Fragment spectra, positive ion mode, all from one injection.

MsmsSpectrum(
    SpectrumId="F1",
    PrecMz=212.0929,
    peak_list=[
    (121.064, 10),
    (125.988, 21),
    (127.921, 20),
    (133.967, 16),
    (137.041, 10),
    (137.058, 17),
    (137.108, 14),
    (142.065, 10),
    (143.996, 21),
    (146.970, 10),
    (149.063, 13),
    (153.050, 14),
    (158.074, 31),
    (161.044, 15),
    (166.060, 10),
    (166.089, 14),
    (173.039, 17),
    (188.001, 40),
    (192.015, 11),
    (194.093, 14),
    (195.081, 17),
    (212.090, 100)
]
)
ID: Small ions: 142.065 C10H8N+. Eluted at 0.7 min.

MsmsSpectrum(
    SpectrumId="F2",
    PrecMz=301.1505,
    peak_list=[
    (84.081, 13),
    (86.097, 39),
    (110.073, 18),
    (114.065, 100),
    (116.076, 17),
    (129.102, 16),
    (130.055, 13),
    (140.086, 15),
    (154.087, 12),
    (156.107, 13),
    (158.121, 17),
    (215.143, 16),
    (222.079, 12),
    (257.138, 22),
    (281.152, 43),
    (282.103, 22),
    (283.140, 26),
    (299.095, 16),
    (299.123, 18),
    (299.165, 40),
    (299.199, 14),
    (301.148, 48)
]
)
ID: Losses from the precursor: H2O to 283.140. Small ions: 129.102 C6H13N2O+, 114.065 C4H8N3O+, 84.081 C5H10N+. Eluted at 1.9 min.

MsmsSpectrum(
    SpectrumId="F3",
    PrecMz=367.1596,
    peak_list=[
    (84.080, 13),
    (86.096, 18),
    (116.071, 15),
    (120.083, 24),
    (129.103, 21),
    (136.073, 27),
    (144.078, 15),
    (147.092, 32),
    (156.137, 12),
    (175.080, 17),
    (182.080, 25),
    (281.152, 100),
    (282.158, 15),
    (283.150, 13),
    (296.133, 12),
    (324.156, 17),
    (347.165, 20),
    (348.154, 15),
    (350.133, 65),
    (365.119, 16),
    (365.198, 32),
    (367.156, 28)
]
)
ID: Losses from the precursor: NH3 to 350.133. Small ions: 147.092 C9H11N2+, 129.103 C6H13N2O+, 116.071 C5H10NO2+, 86.096 C5H12N+. Commonly read as 86.096 (leucine or isoleucine immonium), though other structures fit. Eluted at 2.2 min.

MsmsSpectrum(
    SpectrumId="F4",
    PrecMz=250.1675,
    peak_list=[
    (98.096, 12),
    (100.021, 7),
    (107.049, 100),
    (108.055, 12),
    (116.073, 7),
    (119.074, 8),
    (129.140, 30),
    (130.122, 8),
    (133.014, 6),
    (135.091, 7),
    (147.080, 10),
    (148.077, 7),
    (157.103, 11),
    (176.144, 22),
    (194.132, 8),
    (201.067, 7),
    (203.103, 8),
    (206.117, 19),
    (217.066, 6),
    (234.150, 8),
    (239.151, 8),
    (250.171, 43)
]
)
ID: Small ions: 108.055 C5H6N3+, 98.096 C6H12N+. Eluted at 2.3 min.

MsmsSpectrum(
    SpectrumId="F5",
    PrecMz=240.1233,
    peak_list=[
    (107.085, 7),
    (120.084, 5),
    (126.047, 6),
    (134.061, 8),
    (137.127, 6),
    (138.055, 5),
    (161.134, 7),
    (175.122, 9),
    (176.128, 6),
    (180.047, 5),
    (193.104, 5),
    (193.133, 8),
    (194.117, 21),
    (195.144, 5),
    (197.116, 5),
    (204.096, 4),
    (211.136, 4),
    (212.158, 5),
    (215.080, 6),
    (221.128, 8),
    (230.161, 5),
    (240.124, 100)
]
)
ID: Losses from the precursor: CH2O2 to 194.117. Small ions: 138.055 C7H8NO2+, 107.085 C8H11+. Eluted at 2.3 min.

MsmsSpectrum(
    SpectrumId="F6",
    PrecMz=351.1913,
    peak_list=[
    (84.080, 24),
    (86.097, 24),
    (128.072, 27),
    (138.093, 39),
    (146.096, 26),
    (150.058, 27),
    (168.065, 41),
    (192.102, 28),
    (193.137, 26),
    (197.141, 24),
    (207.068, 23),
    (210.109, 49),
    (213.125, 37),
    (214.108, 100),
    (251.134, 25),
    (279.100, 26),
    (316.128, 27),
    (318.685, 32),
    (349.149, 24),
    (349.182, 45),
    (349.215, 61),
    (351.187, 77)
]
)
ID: Small ions: 146.096 C10H12N+, 86.097 C5H12N+. Commonly read as 86.097 (leucine or isoleucine immonium), though other structures fit. Eluted at 2.6 min.

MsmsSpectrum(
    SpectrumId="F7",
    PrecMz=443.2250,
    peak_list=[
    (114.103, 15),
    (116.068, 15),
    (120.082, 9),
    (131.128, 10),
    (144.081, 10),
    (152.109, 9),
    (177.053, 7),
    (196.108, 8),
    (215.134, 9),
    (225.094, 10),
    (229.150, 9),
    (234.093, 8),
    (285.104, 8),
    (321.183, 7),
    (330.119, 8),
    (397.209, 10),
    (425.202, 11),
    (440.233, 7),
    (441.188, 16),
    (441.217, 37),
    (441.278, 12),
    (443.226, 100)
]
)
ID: Small ions: 144.081 C10H10N+, 114.103 C5H12N3+. Eluted at 3.0 min.

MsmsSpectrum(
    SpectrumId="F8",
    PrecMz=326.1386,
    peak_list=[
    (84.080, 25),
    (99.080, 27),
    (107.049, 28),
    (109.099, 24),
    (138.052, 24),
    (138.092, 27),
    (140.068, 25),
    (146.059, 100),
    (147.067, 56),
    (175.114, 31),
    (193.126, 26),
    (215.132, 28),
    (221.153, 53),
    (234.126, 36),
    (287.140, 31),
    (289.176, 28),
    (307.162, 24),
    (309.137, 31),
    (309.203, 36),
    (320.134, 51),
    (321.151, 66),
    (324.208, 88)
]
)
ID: Likely formula C19H19NO4 ([M+H]+, ion C19H20NO4+). Eluted at 3.0 min.

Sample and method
Organism or sample type: Mus musculus
Acquired on: maXis
Preparation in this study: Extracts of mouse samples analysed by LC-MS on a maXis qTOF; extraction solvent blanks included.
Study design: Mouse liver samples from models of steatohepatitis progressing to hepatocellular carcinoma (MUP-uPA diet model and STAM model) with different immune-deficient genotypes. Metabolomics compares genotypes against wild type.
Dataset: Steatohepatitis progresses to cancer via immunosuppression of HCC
